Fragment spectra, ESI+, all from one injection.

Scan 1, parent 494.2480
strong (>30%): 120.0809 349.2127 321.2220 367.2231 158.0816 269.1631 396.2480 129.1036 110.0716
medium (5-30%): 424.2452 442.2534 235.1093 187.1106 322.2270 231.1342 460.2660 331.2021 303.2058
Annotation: Fragments with one fitting formula: 129.1036 C6H13N2O+, 120.0809 C8H10N+. Often a marker: 120.0809 (phenylalanine immonium); isomers are possible. Retention 214 s.

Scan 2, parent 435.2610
strong (>30%): 229.1542 129.1016 [C6H13N2O+]
medium (5-30%): 240.1406 413.2560 285.1698 385.2552 253.1665 227.1001 302.1935 230.1572 195.1062 [C5H15N4O4+] 157.1066 209.0952 132.0995 181.0969 120.0811 [C8H10N+] 302.1703 226.1185
Annotation: Ion formula probably C20H36N4NaO5+. Another ion of the same compound would help confirm this. Retention 192 s.

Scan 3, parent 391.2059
strong (>30%): 207.1132 [C11H15N2O2+ loss of C6H16O6] 129.1015 [C6H13N2O+] 120.0821 [C8H10N+]
medium (5-30%): 230.1540 [C15H20NO+ loss of C2H11NO7] 162.0926 [C10H12NO+] 203.1023 [C8H15N2O4+ loss of C9H16O4] 233.1289 201.1203 181.0993 [C14H13+] 144.0809 [C10H10N+] 248.1600 208.1151 165.1048 230.1147 295.1839 [C12H27N2O6+ loss of C5H4O2] 136.0749 [C8H10NO+] 171.1072 199.1011
Annotation: Ion formula probably C17H31N2O8+. The call may need more than this one scan. Retention 171 s.

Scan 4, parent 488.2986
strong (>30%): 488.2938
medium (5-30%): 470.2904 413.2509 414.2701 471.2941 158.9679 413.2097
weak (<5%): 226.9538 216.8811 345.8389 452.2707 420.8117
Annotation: Tentative formulas, best first: C21H47NO9P+ 0.56. If right, neutral C21H46NO9P, [M+H]+. If C21H47NO9P+: fragments: 470.2904 C21H45NO8P+, 452.2707 C21H43NO7P+, 158.9679 CH4O7P+. Losses from the precursor: H2O to 470.2904. Retention 740 s.

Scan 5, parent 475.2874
strong (>30%): 229.1528 [C11H21N2O3+] 120.0792 [C8H10N+] 367.2289 460.2696 349.2113 442.2630 158.0835
medium (5-30%): 263.1357 424.2504 321.2188 162.0902 [C10H12NO+] 183.1487 [C10H19N2O+] 331.2032 197.1339 [C15H17+] 442.2159 213.1249 219.1448 [C8H19N4O3+] 385.2235 [C21H29N4O3+ loss of C4H10O2]
Annotation: Ion formula probably C25H39N4O5+. This scan alone may not settle the call. Retention 220 s.

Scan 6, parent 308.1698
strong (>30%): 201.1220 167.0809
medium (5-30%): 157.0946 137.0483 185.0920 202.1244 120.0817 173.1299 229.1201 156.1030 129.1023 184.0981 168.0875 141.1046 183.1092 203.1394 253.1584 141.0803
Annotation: No annotation. Retention 197 s.

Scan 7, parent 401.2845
strong (>30%): 225.1696 [C11H21N4O+ loss of C7H16N2O3] 401.2852 [C18H37N6O4+ (precursor)] 288.1996 [C12H26N5O3+ loss of C6H11NO] 271.1759 [C12H23N4O3+ loss of C6H14N2O] 112.0869 [C5H10N3+] 183.1490 [C10H19N2O+]
medium (5-30%): 384.2585 [C18H34N5O4+ loss of NH3] 157.1058 175.1199 253.1622 210.1593 [C11H20N3O+ loss of C7H17N3O3] 242.1922 226.1758 129.1024 [C6H13N2O+] 270.1927 289.2043 245.1844 [C12H25N2O3+ loss of C6H12N4O] 140.0801
Annotation: [M+H]+ of C18H36N6O4; a weak lead is Arg-Ile-Ile, CCC(C)C(NC(=O)C(NC(=O)C(N)CCCN=C(N)N)C(C)CC)C(=O)O or something close to it. Likely class: Polypeptides. Retention 190 s.

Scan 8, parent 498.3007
strong (>30%): 444.2729 [C26H38NO5+ loss of 3 H2O] 333.2199 [C24H29O+ loss of C2H15NO7] 227.1430 [C16H19O+] 351.2273 [C24H31O2+ loss of C2H13NO6] 158.0811 [C7H12NO3+] 209.1325 [C16H17+] 211.1493 [C16H19+] 213.1632 [C16H21+] 369.2440 197.1305 [C15H17+] 225.1598 223.1466 [C17H19+] 334.2277 426.2602 [C26H36NO4+ loss of H8O4]
medium (5-30%): 199.1480 [C15H19+] 183.1140 171.1141 213.1278 [C15H17O+]
Annotation: Ion formula probably C26H44NO8+. Another ion of the same compound would help confirm this. Retention 236 s.

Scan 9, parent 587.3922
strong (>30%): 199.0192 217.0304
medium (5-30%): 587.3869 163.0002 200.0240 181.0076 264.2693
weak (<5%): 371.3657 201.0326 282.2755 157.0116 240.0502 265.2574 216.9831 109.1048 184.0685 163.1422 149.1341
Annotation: Ion formula probably C33H56NaO7+. Retention 476 s.

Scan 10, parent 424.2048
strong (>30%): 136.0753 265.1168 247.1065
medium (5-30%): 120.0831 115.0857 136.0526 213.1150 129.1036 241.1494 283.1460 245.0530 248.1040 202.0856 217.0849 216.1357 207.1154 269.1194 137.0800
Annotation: Fragments with one fitting formula: 129.1036 C6H13N2O+, 115.0857 C5H11N2O+. Retention 165 s.

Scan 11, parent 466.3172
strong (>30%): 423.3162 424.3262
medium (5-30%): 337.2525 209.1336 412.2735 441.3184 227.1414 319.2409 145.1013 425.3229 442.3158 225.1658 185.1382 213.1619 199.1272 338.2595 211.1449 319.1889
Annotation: Ion formula probably C26H44NO6+. Much of the strong signal is not assigned to this ion. Retention 481 s.

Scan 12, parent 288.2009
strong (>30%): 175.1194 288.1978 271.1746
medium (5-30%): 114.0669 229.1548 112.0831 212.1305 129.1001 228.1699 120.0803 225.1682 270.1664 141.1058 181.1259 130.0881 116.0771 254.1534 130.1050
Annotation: Losses from the precursor: NH3 to 271.1746. Retention 166 s.

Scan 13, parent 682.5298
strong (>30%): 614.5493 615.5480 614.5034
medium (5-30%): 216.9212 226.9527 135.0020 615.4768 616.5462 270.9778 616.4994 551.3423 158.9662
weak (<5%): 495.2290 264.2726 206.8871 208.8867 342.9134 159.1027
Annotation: Reads as inorganic or metal-containing ion. This scan alone may not settle the call. Retention 605 s.

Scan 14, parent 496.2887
strong (>30%): 349.2094 367.2198 229.1560 [C16H21O+] 321.2162 120.0806 [C8H10N+] 158.0804 [C7H12NO3+] 213.1257 [C15H17O+] 129.1010 331.2032 [C24H27O+ loss of C2H15NO7] 229.1236 [C15H17O2+] 350.2271 215.1367
medium (5-30%): 127.0894 333.2147 241.1239 [C16H17O2+] 307.2009 195.1147 [C15H15+] 171.1129
Annotation: Ion formula probably C26H42NO8+. Retention 215 s.

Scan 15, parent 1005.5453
strong (>30%): 531.2534 532.2587 694.3207 284.1371 248.1234 213.1571
medium (5-30%): 312.2256 385.1876 695.3289 256.1446 475.2823 376.2216 285.1418 214.1544 [C10H20N3O2+] 533.2598 513.2060 434.1899 473.2785
Annotation: Ion formula probably C50H73N10O12+. Retention 224 s.

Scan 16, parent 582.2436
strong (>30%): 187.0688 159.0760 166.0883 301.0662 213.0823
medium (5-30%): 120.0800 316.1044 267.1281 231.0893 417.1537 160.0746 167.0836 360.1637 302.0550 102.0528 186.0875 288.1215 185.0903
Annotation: Fragments with one fitting formula: 102.0528 C4H8NO2+. Retention 156 s.

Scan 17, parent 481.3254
strong (>30%): 335.2349 410.2676 [C26H36NO3+ loss of H9NO3] 317.2256 [C24H29+ loss of C2H16N2O6] 227.1426 [C16H19O+]
medium (5-30%): 428.2787 [C26H38NO4+ loss of 2 H2O + NH3] 336.2404 209.1324 [C16H17+] 253.1588 [C18H21O+] 199.1478 [C15H19+] 353.2474 [C24H33O2+ loss of C2H12N2O4] 235.1466 [C18H19+] 158.0808 [C7H12NO3+] 429.2823 411.2685 225.1605 [C12H21N2O2+] 211.1484 [C16H19+] 318.2275 157.1013 [C12H13+]
Annotation: [M+NH4]+ of C26H41NO6; a weak lead is 7-oxo-glycodeoxycholate, CC(CCC(=O)NCC(=O)O)C1CCC2C3C(=O)CC4CC(O)CCC4(C)C3CC(O)C12C or something close to it. Likely class: Steroids and steroid derivatives. Retention 271 s.
Possible structures for C26H41NO6 [M+NH4]+ (probability): 7-oxo-glycodeoxycholate, CC(CCC(=O)NCC(=O)O)C1CCC2C3C(=O)CC4CC(O)CCC4(C)C3CC(O)C12C (38%); none of these (62%)

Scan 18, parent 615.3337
strong (>30%): 201.1226 [C9H17N2O3+] 185.0918 [C8H13N2O3+] 387.2224 167.0807 [C8H11N2O2+] 280.1645 [C14H22N3O3+] 203.1377 [C9H19N2O3+] 157.0962 [C7H13N2O2+]
medium (5-30%): 298.1739 229.1180 173.1284 [C8H17N2O2+] 388.2252 290.1674 395.1904 202.1253 369.2097 281.1668 252.1691 [C13H22N3O2+] 186.0936
Annotation: C27H47N6O10+; most likely C27H46N6O10 as [M+H]+. No structure assigned. Likely class: Polypeptides. Retention 197 s.

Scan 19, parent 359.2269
strong (>30%): 200.1370 [C9H18N3O2+ loss of C7H13NO3] 201.1218 [C9H17N2O3+ loss of C7H14N2O2] 183.1113 [C9H15N2O2+ loss of C7H16N2O3] 155.1177 [C8H15N2O+] 120.0810 [C8H10N+] 246.1535 141.1003 [C7H13N2O+]
medium (5-30%): 268.1411 269.1259 110.0719 [C5H8N3+] 156.0992 129.1032 [C6H13N2O+] 166.0852 [C9H12NO2+ loss of C7H19N3O3] 286.1522 138.0916 [C8H12NO+] 136.0796 255.1654 [C8H23N4O5+ loss of C8H8] 132.1009 [C6H14NO2+]
Annotation: [M+H]+ of C16H30N4O5; a weak lead is Asn-Ile-Leu, CCC(C)C(NC(=O)C(N)CC(N)=O)C(=O)NC(CC(C)C)C(=O)O or something close to it. This scan alone may not settle the call. Retention 170 s.

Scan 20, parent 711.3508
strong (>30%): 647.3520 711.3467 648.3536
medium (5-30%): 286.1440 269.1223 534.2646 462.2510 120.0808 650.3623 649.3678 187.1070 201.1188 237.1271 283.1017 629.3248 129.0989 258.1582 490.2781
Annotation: Not annotated. Retention 172 s.

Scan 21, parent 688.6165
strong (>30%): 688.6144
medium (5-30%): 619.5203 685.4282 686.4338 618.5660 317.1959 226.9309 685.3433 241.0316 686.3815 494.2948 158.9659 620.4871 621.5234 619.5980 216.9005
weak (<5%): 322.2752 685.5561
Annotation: Reads as inorganic or metal-containing ion. This scan alone may not settle the call. Retention 655 s.

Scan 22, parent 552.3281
strong (>30%): 184.0736 367.3153
medium (5-30%): 368.3157 380.3145 [C23H42NO3+ loss of C3H9O6P] 155.0089 [C3H8O5P+] 104.1071 [C5H14NO+] 367.2538 293.2770 98.9835 [H4O4P+] 275.2668 173.0224 260.0464 367.2238 [C17H36O6P+ loss of C9H15NO3] 106.0500 [C3H8NO3+] 135.1135 121.1019 [C9H13+] 163.1514 109.0969
Annotation: Tentatively the lipid LPS 20:1 (C26H50NO9P, [M+H]+). Retention 406 s.

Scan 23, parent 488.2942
strong (>30%): 488.2939 [C26H43NNaO6+ (precursor)]
medium (5-30%): 413.2596 470.2845 [C26H41NNaO5+ loss of H2O] 414.2769 357.2347 353.2292 471.2887 219.0797
weak (<5%): 284.1385 104.1069 [C5H14NO+] 154.9876 155.1471
Annotation: Ion formula probably C26H43NNaO6+. Retention 472 s.

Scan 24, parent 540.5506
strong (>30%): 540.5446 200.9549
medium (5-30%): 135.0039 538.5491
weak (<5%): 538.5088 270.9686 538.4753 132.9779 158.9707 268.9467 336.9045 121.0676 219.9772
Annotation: Reads as inorganic or metal-containing ion. This scan alone may not settle the call. Retention 727 s.

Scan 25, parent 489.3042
strong (>30%): 263.1359 199.1777 [C11H23N2O+]
medium (5-30%): 120.0776 [C3H10N3O2+] 137.0463 [C5H5N4O+] 229.1454 486.2622 129.1010 [C6H13N2O+] 187.1036 264.1413 175.1247 136.0712 [C3H10N3O3+] 230.1606 217.1299 [C8H17N4O3+] 306.1600 169.1187 183.1560 376.2283 [C25H30NO2+ loss of CH11N3O3] 201.1277 [C14H17O+]
Annotation: C26H41N4O5+; most likely C26H40N4O5 as [M+H]+. No structure assigned. This scan alone may not settle the call. Retention 232 s.
Possible structures for C26H40N4O5 [M+H]+ (probability): CCC(C)C(NC(=O)C(N)CC(C)C)C(=O)NC(Cc1ccccc1)C(=O)N1CCCC1C(=O)O (in silico) (5%); CC(C)CC(N)C(=O)NC(CC(C)C)C(=O)NC(Cc1ccccc1)C(=O)N1CCCC1C(=O)O (in silico) (5%); none of these (90%)

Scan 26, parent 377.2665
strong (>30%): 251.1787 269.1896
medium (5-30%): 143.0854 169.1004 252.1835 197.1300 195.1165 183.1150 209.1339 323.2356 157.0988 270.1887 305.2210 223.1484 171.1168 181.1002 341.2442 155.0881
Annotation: Ion formula probably C23H37O4+. Another ion of the same compound would help confirm this. Much of the strong signal is not assigned to this ion. Retention 263 s.

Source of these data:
Source given for the study: animalia
Mass spectrometer: maXis
Preparation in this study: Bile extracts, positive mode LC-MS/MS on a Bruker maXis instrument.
Material: bile
Method: positive mode LC-MS/MS, maXis
Data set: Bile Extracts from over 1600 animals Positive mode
